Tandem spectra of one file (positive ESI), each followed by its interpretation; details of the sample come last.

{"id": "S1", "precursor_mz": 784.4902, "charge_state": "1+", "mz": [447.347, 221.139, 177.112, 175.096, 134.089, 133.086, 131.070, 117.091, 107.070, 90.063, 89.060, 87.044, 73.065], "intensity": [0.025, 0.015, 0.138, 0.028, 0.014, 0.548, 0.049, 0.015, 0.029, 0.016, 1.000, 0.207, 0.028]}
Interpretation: Likely HO-PEG17-OH, OCCOCCOCCOCCOCCOCCOCCOCCOCCOCCOCCOCCOCCOCCOCCOCCOCCO (C34H70O18, [M+NH4]+). Likely class: Organooxygen compounds. Eluted at 200 s.
Structure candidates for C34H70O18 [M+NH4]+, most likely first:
- HO-PEG17-OH, OCCOCCOCCOCCOCCOCCOCCOCCOCCOCCOCCOCCOCCOCCOCCOCCOCCO (87%)
- not listed (13%)
Assigned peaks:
- 177.112: C8H17O4+ from *CCOCCOCCOCCO
- 133.086: C6H13O3+ from *CCOCCOCCO
- 131.070: C6H11O3+
- 89.060: C4H9O2+ from *CCOCCO
- 87.044: C4H7O2+

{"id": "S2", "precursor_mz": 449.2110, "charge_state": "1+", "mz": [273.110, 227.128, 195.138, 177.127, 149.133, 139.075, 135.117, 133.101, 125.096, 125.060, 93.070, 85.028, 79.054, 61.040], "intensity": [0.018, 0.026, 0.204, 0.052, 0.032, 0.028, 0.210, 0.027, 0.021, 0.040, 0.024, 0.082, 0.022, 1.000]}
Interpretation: Tentative composition C19H33N2O10+. Another ion of the same compound would help confirm this. Eluted at 200 s.
Assigned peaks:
- 195.138: C12H19O2+
- 177.127: C12H17O+
- 135.117: C10H15+
- 85.028: C4H5O2+

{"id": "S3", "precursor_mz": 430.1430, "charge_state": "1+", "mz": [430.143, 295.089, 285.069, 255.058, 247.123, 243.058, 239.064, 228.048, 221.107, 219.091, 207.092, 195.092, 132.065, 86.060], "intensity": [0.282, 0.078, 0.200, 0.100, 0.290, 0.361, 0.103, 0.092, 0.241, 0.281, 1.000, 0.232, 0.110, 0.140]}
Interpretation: Ion C21H24N3O5S+, likely [M+H]+ of C21H23N3O5S; structure open. Likely class: Benzothiazepines. Eluted at 201 s.
Structure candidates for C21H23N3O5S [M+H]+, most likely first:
- O=C(O)COCC[N+]1([O-])CCN(C2=Nc3ccccc3S(=O)c3ccccc32)CC1 (in silico) (7%)
- O=C(O)COCCN1CCN(C2=Nc3ccccc3S(=O)(=O)c3ccccc32)CC1 (in silico) (4%)
- not listed (89%)
Assigned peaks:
- 430.143: C21H24N3O5S+ (precursor)
- 295.089: C17H15N2OS+
- 285.069: C15H13N2O2S+
- 255.058: C14H11N2OS+
- 247.123: C17H15N2+
- 243.058: C13H11N2OS+
- 239.064: C14H11N2S+
- 228.048: C13H10NOS+
- 221.107: C15H13N2+
- 219.091: C15H11N2+
- 207.092: C14H11N2+
- 195.092: C13H11N2+
- 132.065: C5H10NO3+
- 86.060: C4H8NO+

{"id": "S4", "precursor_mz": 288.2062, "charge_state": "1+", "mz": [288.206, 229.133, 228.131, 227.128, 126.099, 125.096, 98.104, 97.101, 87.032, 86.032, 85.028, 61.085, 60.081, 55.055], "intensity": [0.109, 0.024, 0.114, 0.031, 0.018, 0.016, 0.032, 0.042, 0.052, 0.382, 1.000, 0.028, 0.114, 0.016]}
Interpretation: Fragments with one fitting formula: 85.028 C4H5O2+, 60.081 C3H10N+. Eluted at 201 s.

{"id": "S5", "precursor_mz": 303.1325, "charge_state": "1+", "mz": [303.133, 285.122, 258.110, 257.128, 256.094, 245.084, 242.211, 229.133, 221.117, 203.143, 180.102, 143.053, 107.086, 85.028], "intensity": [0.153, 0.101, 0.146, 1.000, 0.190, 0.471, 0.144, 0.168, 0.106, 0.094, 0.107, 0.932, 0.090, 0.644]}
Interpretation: Tentative composition C16H19N2O4+. Another ion of the same compound would help confirm this. Eluted at 202 s.
Assigned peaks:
- 303.133: C16H19N2O4+ (precursor)
- 285.122: C16H17N2O3+
- 257.128: C15H17N2O2+
- 229.133: C14H17N2O+
- 221.117: C13H17O3+
- 203.143: C14H19O+
- 180.102: C10H14NO2+
- 107.086: C8H11+
- 85.028: C4H5O2+

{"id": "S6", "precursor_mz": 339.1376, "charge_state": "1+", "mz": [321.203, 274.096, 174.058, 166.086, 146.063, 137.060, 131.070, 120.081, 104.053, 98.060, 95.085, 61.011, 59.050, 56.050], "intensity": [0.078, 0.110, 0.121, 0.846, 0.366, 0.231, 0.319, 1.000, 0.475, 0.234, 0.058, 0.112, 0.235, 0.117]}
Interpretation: Likely N-acetyl-methionyl-phenylalanine, CSCCC(NC(C)=O)C(=O)NC(Cc1ccccc1)C(=O)O or a close isomer (C16H22N2O4S, [M+H]+). Likely class: Carboxylic acids and derivatives. Eluted at 203 s.
Structure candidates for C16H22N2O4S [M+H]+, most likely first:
- N-acetyl-methionyl-phenylalanine, CSCCC(NC(C)=O)C(=O)NC(Cc1ccccc1)C(=O)O (75%)
- not listed (25%)
Assigned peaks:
- 174.058: C7H12NO2S+
- 166.086: C9H12NO2+
- 146.063: C6H12NOS+
- 137.060: C8H9O2+
- 131.070: C6H11O3+
- 120.081: C8H10N+
- 104.053: C4H10NS+
- 98.060: C5H8NO+
- 95.085: C7H11+
- 61.011: C2H5S+
- 59.050: C3H7O+
- 56.050: C3H6N+

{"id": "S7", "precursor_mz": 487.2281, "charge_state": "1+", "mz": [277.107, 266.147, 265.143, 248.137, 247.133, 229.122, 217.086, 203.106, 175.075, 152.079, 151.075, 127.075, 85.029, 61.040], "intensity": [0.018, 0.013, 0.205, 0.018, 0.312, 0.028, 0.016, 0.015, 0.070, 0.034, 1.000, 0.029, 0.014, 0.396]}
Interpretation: Tentative composition C22H35N2O10+. Another ion of the same compound would help confirm this. Eluted at 203 s.
Assigned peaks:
- 265.143: C15H21O4+
- 247.133: C15H19O3+
- 175.075: C11H11O2+
- 151.075: C9H11O2+

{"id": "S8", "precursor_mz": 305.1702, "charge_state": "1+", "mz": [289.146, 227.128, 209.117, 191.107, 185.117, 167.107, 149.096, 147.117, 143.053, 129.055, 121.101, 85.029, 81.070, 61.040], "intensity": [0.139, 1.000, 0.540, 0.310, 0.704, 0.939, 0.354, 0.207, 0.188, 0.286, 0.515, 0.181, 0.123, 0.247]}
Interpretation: Fragments with one fitting formula: 149.096 C10H13O+, 129.055 C6H9O3+, 85.029 C4H5O2+, 81.070 C6H9+. Ranked ion formulas (unconfirmed): C13H25N2O6+, score 0.48. Eluted at 204 s.

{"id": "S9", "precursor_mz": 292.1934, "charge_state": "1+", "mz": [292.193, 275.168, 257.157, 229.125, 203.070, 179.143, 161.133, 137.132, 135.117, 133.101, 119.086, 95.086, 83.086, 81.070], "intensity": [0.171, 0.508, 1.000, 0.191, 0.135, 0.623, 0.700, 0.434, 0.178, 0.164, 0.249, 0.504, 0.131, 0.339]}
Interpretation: Neutral losses: NH3 to 275.168, H2O + NH3 to 257.157. Ranked ion formulas (unconfirmed): C14H30NO3S+, score 0.79. Under C14H30NO3S+: fragment formulas: 275.168 C14H27O3S+, 257.157 C14H25O2S+, 229.125 C12H21O2S+, 179.143 C12H19O+, 161.133 C12H17+, 137.132 C10H17+, 135.117 C10H15+, 133.101 C10H13+, 119.086 C9H11+, 95.086 C7H11+, 83.086 C6H11+, 81.070 C6H9+. Eluted at 204 s.

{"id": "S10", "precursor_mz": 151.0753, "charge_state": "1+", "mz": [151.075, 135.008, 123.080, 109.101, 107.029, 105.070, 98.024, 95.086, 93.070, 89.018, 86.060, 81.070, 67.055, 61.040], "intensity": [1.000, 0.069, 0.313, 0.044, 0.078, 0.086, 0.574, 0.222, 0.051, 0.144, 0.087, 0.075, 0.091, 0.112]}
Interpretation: Ion formula C9H11O2+; adduct and structure open. Eluted at 204 s.

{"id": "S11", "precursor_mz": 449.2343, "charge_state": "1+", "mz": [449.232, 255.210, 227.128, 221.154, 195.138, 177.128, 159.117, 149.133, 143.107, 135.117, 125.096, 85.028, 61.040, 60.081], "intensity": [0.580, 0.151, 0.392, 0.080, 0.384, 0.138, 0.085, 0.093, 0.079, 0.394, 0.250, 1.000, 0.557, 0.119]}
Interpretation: Fragments with one fitting formula: 159.117 C12H15+, 149.133 C11H17+, 143.107 C8H15O2+, 135.117 C10H15+, 125.096 C8H13O+, 85.028 C4H5O2+, 60.081 C3H10N+. Eluted at 204 s.

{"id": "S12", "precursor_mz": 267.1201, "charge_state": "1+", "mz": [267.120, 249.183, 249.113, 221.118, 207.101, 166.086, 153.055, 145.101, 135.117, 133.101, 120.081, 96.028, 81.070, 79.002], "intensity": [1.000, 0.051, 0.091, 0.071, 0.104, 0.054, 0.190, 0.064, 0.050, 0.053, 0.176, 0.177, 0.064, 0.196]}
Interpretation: Fragments with one fitting formula: 135.117 C10H15+, 120.081 C8H10N+, 81.070 C6H9+. Eluted at 205 s.

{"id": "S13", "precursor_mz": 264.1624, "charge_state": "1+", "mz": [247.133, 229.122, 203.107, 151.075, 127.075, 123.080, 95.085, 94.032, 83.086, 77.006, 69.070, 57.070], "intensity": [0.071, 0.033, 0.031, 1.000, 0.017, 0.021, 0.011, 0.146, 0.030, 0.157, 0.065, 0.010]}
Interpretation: Fragments with one fitting formula: 69.070 C5H9+. Ranked ion formulas (unconfirmed): C12H26NO3S+, score 0.37. Eluted at 207 s.

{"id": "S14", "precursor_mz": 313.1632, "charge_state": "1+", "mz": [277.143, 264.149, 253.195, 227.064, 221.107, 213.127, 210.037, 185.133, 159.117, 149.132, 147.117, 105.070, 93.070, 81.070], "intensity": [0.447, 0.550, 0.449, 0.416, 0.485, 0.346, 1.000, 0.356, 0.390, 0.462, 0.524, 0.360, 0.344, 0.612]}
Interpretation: Neutral losses: 2 H2O to 277.143. Fragments with one fitting formula: 159.117 C12H15+, 149.132 C11H17+, 147.117 C11H15+, 105.070 C8H9+, 93.070 C7H9+, 81.070 C6H9+. Eluted at 207 s.

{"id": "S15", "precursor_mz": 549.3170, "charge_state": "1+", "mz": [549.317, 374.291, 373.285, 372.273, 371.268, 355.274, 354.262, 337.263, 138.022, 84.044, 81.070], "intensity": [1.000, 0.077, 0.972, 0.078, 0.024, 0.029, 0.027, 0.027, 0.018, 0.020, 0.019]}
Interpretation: Ion C29H45N2O8+, likely [M+H]+ of C29H44N2O8; structure open. Eluted at 207 s.
Assigned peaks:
- 549.317: C29H45N2O8+ (precursor)
- 373.285: C23H37N2O2+
- 372.273: C20H38NO5+

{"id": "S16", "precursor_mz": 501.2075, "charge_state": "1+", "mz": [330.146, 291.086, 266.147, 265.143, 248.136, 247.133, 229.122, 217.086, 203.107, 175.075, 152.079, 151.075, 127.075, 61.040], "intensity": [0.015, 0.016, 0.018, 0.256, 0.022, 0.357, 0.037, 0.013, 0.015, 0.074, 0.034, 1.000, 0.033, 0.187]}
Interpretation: Ranked ion formulas (unconfirmed): C22H33N2O11+, score 0.60. Under C22H33N2O11+: assigned ions: 265.143 C15H21O4+, 247.133 C15H19O3+, 175.075 C11H11O2+, 151.075 C9H11O2+. Eluted at 208 s.

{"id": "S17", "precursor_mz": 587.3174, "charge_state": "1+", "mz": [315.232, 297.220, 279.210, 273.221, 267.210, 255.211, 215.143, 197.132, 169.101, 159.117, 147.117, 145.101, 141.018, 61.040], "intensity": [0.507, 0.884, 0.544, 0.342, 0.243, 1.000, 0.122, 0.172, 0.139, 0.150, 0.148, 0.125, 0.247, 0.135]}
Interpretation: Fragments with one fitting formula: 169.101 C13H13+, 159.117 C12H15+, 147.117 C11H15+, 145.101 C11H13+. Ranked ion formulas (unconfirmed): C28H47N2O11+, score 0.26. Eluted at 208 s.

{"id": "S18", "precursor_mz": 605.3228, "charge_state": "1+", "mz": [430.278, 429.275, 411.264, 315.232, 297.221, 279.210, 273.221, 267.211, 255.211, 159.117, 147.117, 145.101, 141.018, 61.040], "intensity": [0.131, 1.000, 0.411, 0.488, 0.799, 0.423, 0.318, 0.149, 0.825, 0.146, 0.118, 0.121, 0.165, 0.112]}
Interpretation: Fragments with one fitting formula: 159.117 C12H15+, 147.117 C11H15+, 145.101 C11H13+. Ranked ion formulas (unconfirmed): C33H50O8P+, score 0.28. Eluted at 209 s.

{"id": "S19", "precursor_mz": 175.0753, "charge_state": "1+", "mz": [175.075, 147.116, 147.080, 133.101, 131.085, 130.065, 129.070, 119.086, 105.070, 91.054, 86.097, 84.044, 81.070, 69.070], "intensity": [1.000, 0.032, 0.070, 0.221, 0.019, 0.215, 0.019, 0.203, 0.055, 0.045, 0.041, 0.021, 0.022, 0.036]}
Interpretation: Neutral losses: CO to 147.080. Fragments with one fitting formula: 131.085 C10H11+, 130.065 C9H8N+, 129.070 C10H9+, 119.086 C9H11+, 105.070 C8H9+, 91.054 C7H7+, 86.097 C5H12N+, 81.070 C6H9+, 69.070 C5H9+. Eluted at 209 s.

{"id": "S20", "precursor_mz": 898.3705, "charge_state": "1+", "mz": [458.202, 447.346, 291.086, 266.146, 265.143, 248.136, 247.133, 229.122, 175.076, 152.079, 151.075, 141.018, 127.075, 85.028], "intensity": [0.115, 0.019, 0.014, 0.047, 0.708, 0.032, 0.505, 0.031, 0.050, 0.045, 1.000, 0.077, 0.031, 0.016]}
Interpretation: Ion C42H60NO20+, likely [2M+NH4]+ of C21H28O10; structure open. Another ion of the same compound would help confirm this. Eluted at 209 s.
Assigned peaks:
- 458.202: C21H32NO10+
- 265.143: C15H21O4+
- 247.133: C15H19O3+
- 175.076: C11H11O2+
- 151.075: C9H11O2+
- 141.018: C6H5O4+

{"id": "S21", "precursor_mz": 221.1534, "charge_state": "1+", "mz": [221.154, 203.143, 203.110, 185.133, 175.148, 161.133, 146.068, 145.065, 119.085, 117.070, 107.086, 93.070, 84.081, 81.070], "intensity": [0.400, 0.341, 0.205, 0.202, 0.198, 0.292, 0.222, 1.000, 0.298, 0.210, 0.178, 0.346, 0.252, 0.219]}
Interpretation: Neutral losses: H2O to 203.143, 2 H2O to 185.133, CH2O2 to 175.148, C2H4O2 to 161.133. Fragments with one fitting formula: 161.133 C12H17+, 119.085 C9H11+, 117.070 C9H9+, 107.086 C8H11+, 93.070 C7H9+, 84.081 C5H10N+, 81.070 C6H9+. Eluted at 209 s.

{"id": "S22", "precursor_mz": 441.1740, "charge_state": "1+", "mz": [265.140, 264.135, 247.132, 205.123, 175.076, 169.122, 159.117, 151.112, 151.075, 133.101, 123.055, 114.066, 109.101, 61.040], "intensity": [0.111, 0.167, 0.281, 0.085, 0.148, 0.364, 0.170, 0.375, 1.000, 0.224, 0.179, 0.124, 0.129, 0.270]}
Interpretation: Ion C21H29O10+, likely [M+H]+ of C21H28O10; structure open. Eluted at 209 s.
Structure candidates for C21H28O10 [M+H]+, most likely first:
- gamma-CEHC glucuronide, Cc1c(OC2OC(C(=O)O)C(O)C(O)C2O)cc2c(c1C)OC(C)(CCC(=O)O)CC2 (22%)
- not listed (78%)
Assigned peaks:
- 264.135: C15H20O4+•
- 247.132: C15H19O3+
- 205.123: C13H17O2+
- 175.076: C11H11O2+
- 169.122: C10H17O2+
- 159.117: C12H15+
- 151.112: C10H15O+
- 151.075: C9H11O2+
- 133.101: C10H13+
- 109.101: C8H13+

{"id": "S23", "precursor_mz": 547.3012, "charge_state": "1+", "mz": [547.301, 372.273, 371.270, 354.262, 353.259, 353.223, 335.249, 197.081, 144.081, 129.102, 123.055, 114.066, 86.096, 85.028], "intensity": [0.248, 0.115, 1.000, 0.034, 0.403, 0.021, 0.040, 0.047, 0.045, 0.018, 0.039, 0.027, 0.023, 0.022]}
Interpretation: Tentative composition C29H43N2O8+. Eluted at 210 s.
Assigned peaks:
- 547.301: C29H43N2O8+ (precursor)
- 371.270: C23H35N2O2+
- 353.259: C23H33N2O+
- 335.249: C23H31N2+
- 197.081: C10H13O4+
- 144.081: C10H10N+

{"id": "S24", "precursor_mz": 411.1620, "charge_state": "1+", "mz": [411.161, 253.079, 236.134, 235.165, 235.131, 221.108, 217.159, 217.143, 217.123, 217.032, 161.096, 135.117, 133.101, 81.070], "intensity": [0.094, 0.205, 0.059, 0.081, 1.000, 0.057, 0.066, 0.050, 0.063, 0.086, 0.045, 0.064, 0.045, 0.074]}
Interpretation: Ion C18H28NaO9+, likely [M+Na]+ of C18H28O9; structure open. Eluted at 210 s.
Assigned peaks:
- 411.161: C18H28NaO9+ (precursor)
- 235.131: C12H20NaO3+
- 217.159: C15H21O+
- 217.143: C11H21O4+
- 217.123: C14H17O2+
- 217.032: C6H10NaO7+
- 161.096: C11H13O+
- 135.117: C10H15+
- 133.101: C10H13+
- 81.070: C6H9+

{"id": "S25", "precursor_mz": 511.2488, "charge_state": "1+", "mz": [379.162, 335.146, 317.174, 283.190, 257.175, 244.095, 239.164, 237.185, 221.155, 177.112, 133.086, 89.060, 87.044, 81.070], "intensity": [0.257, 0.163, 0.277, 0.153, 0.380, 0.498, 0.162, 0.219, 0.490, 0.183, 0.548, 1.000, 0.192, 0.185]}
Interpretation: Tentative composition C22H35N6O8+. This spectrum alone may not be enough to confirm it. Eluted at 211 s.
Assigned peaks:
- 379.162: C17H23N4O6+
- 239.164: C14H23O3+
- 237.185: C15H25O2+
- 221.155: C14H21O2+
- 177.112: C8H17O4+
- 133.086: C6H13O3+
- 89.060: C4H9O2+
- 87.044: C4H7O2+
- 81.070: C6H9+

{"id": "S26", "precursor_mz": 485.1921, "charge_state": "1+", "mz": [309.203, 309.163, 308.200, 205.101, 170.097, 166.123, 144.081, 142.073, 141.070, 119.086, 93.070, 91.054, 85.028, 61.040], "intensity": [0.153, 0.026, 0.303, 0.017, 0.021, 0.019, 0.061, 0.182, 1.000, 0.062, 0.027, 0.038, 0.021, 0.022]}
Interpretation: Fragments with one fitting formula: 144.081 C10H10N+, 141.070 C11H9+, 119.086 C9H11+. Eluted at 211 s.

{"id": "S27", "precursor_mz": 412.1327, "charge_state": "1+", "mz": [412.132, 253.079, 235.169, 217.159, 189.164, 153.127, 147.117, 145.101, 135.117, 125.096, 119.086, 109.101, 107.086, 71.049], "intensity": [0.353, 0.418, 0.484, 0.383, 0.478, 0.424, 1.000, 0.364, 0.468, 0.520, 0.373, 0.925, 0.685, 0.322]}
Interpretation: Ranked ion formulas (unconfirmed): C21H22N3O4S+, score 0.75. If right, neutral C21H21N3O4S, [M+H]+. Under C21H22N3O4S+: main product ions: 253.079 C15H13N2S+, 147.117 C11H15+, 145.101 C11H13+, 135.117 C10H15+, 125.096 C8H13O+, 119.086 C9H11+, 109.101 C8H13+, 107.086 C8H11+, 71.049 C4H7O+. Eluted at 213 s.

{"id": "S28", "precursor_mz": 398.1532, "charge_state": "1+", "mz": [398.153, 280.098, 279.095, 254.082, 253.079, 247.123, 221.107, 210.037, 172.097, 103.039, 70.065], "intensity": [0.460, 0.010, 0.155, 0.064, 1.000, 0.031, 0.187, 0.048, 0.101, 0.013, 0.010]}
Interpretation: Likely O=C(O)COCCN1CCN(C2=Nc3ccccc3Sc3ccccc32)CC1 (C21H23N3O3S, [M+H]+). Likely class: Benzothiazepines. Eluted at 213 s.
Structure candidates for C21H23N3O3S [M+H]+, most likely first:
- O=C(O)COCCN1CCN(C2=Nc3ccccc3Sc3ccccc32)CC1 (75%)
- not listed (25%)
Assigned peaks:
- 398.153: C21H24N3O3S+ (precursor)
- 279.095: C17H15N2S+
- 253.079: C15H13N2S+
- 221.107: C15H13N2+
- 210.037: C13H8NS+ from *C1=Nc2ccccc2Sc2ccccc21
- 172.097: C8H14NO3+

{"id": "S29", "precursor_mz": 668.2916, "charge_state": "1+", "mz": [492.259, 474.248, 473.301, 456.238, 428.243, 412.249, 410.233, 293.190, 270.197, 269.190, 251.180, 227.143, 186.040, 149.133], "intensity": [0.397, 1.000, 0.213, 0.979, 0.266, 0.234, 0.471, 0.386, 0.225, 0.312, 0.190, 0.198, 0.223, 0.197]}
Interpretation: Ion C32H46NO14+, likely [M+H]+ of C32H45NO14; structure open. Likely class: Steroids and steroid derivatives. Eluted at 213 s.
Assigned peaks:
- 492.259: C26H38NO8+
- 474.248: C26H36NO7+
- 456.238: C26H34NO6+
- 428.243: C25H34NO5+
- 412.249: C25H34NO4+
- 410.233: C25H32NO4+
- 293.190: C21H25O+
- 270.197: C19H26O+•
- 269.190: C19H25O+
- 251.180: C19H23+
- 227.143: C16H19O+
- 186.040: C7H8NO5+
- 149.133: C11H17+

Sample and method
Organism or sample type: Homo sapiens
Instrument: Q Exactive
Study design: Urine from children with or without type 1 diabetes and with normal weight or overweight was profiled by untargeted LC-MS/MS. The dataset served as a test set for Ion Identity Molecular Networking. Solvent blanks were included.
Method: C18 RP-UHPLC, positive mode, Q Exactive
Material: urine
Data set: IIN - Seed Urine Data
Accession: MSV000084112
